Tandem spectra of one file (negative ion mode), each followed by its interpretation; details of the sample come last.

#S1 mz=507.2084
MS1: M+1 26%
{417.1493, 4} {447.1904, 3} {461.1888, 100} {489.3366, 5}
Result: Tentative composition C22H35O13-. This scan alone may not settle the call. Much of the strong signal is not assigned to this ion. Retention 41.6 min. Collision energy 35.

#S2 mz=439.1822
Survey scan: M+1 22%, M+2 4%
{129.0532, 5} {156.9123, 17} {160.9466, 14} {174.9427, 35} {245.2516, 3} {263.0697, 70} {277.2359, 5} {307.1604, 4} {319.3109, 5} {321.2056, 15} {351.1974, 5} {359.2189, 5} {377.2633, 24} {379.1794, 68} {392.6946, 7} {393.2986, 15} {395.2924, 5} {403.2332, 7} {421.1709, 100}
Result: Tentative composition C18H31O12-. This scan alone may not settle the call. Much of the strong signal is not assigned to this ion. Retention 41.8 min. Collision energy 35.

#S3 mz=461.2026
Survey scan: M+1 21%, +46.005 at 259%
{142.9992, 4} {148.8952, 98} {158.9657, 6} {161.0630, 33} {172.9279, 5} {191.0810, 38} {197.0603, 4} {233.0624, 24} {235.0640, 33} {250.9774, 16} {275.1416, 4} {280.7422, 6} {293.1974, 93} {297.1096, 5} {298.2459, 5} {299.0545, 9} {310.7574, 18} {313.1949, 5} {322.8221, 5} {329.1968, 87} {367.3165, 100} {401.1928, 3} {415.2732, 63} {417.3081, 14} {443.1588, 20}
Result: Tentative composition C21H33O11-. Much of the strong signal is not assigned to this ion. Retention 41.8 min. Collision energy 35.

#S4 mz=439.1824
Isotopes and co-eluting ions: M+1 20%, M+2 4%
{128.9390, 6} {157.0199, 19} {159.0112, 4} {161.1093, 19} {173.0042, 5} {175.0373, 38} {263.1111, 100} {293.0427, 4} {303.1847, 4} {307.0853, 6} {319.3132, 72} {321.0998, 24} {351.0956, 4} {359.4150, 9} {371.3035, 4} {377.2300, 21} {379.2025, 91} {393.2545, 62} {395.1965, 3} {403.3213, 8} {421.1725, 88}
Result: Tentative composition C18H31O12-. Much of the strong signal is not assigned to this ion. Retention 41.9 min. Collision energy 35.

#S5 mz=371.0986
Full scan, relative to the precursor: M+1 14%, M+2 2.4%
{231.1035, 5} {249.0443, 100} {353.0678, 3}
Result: Tentative composition C16H19O10-. This ion alone may not settle the call. Much of the strong signal is not assigned to this ion. Retention 41.9 min. Collision energy 35.

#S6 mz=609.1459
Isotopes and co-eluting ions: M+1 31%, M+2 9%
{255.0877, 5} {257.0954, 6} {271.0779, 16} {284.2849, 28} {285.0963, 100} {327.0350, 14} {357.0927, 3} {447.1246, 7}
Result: Tentative composition C27H29O16-. This scan alone may not settle the call. Retention 42.0 min. Collision energy 35.

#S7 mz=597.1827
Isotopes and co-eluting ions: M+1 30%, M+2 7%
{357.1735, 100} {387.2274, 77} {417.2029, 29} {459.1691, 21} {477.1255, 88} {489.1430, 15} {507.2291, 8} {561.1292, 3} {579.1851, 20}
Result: Tentative composition C27H33O15-. This scan alone may not settle the call. Retention 42.4 min. Collision energy 35.

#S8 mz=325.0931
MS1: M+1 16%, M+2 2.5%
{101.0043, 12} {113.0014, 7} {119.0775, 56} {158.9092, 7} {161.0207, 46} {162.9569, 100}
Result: Tentative composition C15H17O8-. This ion alone may not settle the call. Much of the strong signal is not assigned to this ion. Retention 42.4 min. Collision energy 35.

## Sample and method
Listed for the study as a whole: Petroselinum crispum, blank sample
Mass spectrometer: LTQ-FT (Thermo Fisher Scientific)
This injection: cultivar: Paramount; organism: Petroselinum crispum; treatment: greenhouse grown, 15N labeled
Study: LC-MS analysis of parsley
